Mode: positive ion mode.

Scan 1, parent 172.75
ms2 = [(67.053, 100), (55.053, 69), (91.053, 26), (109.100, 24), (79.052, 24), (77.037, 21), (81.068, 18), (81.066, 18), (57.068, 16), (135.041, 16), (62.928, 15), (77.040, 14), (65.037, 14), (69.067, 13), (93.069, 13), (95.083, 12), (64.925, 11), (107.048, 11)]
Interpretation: No annotation. Observed at 21.0 min.

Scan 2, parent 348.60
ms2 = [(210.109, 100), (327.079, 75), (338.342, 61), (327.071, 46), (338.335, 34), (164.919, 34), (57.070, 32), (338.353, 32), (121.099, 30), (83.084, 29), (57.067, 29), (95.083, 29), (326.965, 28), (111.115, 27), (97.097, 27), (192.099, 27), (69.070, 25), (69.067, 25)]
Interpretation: Low-mass fragments fit 69.070 C5H9+, 57.070 C4H9+. Observed at 21.0 min.

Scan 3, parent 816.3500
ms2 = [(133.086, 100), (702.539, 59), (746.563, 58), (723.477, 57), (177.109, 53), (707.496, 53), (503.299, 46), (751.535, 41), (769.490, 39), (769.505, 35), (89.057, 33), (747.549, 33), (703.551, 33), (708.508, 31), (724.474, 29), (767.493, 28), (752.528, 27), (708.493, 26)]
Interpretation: Low-mass fragments fit 133.086 C6H13O3+. Commonly read as 133.086 (polyethylene glycol unit), though other structures fit. Observed at 21.0 min.

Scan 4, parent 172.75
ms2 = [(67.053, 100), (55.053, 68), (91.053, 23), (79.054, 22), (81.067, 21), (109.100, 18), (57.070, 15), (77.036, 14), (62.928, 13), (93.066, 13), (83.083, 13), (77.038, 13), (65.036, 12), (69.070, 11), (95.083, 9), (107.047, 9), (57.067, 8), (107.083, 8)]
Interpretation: No confident match or formula. Observed at 20.9 min.

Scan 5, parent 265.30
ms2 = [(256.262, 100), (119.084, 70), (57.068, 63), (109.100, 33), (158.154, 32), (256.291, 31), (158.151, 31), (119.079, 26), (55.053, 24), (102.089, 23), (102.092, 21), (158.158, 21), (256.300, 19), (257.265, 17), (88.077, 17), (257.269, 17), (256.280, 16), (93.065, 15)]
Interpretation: Unknown. Observed at 21.0 min.

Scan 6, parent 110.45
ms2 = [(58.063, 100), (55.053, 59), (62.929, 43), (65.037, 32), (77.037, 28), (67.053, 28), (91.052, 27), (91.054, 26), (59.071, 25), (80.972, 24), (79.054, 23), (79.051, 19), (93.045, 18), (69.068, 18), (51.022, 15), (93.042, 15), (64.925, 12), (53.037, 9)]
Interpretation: Unknown. Observed at 20.9 min.

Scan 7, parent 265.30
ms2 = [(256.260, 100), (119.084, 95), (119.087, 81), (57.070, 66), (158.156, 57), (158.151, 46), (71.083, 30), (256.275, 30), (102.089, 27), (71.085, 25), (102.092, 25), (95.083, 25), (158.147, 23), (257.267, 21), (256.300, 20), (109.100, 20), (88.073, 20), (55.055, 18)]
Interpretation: Low-mass fragments fit 57.070 C4H9+, 55.055 C4H7+. Observed at 21.0 min.

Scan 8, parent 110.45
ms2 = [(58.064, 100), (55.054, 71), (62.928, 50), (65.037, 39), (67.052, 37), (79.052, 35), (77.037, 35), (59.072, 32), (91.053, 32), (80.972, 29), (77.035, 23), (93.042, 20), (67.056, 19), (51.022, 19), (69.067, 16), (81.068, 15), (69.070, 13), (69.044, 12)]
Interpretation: No confident match or formula. Observed at 21.0 min.

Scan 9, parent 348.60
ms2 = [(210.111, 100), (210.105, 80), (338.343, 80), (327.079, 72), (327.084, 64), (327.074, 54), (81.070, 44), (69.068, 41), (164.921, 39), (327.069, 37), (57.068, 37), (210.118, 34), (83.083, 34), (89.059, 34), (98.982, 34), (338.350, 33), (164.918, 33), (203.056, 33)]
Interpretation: Low-mass fragments fit 81.070 C6H9+. Observed at 20.9 min.

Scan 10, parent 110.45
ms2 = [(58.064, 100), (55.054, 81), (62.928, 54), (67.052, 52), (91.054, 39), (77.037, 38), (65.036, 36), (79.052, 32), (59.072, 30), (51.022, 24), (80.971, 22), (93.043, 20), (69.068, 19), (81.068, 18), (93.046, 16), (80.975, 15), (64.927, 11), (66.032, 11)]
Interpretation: Unknown. Observed at 20.9 min.

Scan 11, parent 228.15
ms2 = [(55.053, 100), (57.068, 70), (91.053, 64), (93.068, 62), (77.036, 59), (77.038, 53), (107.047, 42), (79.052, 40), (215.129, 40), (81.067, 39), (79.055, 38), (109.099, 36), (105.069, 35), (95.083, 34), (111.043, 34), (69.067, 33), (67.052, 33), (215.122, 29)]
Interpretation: Low-mass fragments fit 77.038 C6H5+. Observed at 21.0 min.

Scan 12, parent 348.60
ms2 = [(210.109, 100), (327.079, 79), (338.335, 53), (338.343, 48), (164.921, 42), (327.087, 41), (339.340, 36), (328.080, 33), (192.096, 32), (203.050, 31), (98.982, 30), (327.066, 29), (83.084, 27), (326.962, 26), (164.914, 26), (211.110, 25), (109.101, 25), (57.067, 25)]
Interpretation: Low-mass fragments fit 109.101 C8H13+. Observed at 20.9 min.

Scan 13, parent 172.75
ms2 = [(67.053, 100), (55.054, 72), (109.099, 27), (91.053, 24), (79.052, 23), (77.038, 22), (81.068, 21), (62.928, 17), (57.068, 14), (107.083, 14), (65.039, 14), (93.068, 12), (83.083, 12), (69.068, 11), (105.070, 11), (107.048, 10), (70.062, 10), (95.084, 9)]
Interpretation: Unassigned. Observed at 21.0 min.

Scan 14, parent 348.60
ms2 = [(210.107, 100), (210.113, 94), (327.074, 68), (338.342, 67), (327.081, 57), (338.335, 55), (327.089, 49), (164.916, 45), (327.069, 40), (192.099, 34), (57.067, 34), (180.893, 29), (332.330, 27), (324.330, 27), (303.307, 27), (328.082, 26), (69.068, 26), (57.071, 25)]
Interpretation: No annotation. Observed at 21.0 min.

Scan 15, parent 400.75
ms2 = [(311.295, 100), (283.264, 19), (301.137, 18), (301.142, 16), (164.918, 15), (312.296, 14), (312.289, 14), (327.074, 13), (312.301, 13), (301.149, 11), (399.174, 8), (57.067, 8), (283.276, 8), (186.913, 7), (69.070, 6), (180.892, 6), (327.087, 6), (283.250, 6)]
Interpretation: Low-mass fragments fit 69.070 C5H9+. Observed at 20.9 min.

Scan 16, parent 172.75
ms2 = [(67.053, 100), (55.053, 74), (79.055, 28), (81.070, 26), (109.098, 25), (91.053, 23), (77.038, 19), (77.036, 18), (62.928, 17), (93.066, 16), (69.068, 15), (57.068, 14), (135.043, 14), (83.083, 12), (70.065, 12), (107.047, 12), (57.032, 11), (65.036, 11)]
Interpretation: No annotation. Observed at 21.0 min.

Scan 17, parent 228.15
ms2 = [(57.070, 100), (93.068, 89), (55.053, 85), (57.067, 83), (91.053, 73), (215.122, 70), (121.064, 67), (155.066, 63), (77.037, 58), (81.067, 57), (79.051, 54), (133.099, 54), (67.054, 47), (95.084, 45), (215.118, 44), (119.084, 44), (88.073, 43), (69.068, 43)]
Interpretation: Low-mass fragments fit 67.054 C5H7+, 57.070 C4H9+. Observed at 20.9 min.

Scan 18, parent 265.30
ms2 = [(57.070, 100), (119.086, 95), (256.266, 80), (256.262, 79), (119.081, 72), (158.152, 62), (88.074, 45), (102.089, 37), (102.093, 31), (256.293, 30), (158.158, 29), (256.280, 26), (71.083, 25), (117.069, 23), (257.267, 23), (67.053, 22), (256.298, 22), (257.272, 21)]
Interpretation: Low-mass fragments fit 57.070 C4H9+. Observed at 20.9 min.

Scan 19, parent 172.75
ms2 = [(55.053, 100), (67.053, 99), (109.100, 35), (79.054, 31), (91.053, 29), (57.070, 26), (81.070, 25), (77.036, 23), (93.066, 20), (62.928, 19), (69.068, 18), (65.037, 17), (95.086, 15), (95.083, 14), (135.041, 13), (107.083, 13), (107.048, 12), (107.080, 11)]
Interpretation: No confident match or formula. Observed at 20.9 min.

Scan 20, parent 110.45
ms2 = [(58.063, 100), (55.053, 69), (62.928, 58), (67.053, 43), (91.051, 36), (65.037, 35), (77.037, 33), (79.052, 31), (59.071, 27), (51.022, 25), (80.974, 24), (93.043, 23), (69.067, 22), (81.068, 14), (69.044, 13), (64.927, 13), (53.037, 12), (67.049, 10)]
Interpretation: Unknown. Observed at 21.0 min.

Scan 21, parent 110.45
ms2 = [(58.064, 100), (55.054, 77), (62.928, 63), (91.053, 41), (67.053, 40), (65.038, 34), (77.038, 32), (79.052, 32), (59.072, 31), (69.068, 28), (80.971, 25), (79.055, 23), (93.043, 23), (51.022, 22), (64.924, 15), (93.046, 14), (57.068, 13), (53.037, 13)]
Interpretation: No annotation. Observed at 21.0 min.

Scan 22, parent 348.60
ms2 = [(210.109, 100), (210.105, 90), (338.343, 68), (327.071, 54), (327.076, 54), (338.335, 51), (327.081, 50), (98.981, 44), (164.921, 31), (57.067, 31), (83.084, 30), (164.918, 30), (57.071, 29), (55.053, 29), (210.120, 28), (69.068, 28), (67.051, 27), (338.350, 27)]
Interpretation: Not annotated. Observed at 20.9 min.

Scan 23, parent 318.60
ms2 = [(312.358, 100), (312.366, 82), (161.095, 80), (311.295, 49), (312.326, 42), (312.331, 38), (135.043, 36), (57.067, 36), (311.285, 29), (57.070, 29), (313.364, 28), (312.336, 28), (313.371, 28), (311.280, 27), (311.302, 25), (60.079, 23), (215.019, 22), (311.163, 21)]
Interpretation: Low-mass fragments fit 57.070 C4H9+. Observed at 20.9 min.

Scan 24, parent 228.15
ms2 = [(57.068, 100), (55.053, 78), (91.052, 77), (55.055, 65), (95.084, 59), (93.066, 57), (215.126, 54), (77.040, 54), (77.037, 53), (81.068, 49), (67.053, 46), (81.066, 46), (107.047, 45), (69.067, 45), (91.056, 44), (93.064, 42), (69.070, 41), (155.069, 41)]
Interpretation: Low-mass fragments fit 69.070 C5H9+, 55.055 C4H7+. Observed at 20.9 min.

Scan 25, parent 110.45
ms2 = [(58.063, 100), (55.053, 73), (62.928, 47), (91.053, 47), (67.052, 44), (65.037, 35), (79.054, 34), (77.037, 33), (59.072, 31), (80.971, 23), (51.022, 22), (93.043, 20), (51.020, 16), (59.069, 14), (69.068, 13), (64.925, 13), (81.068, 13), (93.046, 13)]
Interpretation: Unassigned. Observed at 21.0 min.

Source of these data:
Organism listed for the study: Water
Preparation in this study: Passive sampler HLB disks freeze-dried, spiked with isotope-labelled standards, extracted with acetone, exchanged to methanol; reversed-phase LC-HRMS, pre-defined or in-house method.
Material: drinking water passive sampler extract
Method: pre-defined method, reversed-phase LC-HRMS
Tags: Network
